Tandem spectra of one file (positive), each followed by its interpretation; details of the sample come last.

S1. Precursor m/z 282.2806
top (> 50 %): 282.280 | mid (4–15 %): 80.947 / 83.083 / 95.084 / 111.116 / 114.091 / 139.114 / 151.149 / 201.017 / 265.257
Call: No annotation. tR 9.9 min.

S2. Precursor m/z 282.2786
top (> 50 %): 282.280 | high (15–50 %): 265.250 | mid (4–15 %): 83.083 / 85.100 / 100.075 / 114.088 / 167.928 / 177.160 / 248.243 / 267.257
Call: Mass differences fit NH3 to 265.250. tR 9.9 min.

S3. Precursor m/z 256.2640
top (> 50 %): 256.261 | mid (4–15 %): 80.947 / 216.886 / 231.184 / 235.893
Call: Best ion formula, uncertain: C16H34NO+. May be an in-source fragment. tR 9.8 min.

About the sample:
Instrument: maXis
Method: maXis
Run type: standard
Dataset: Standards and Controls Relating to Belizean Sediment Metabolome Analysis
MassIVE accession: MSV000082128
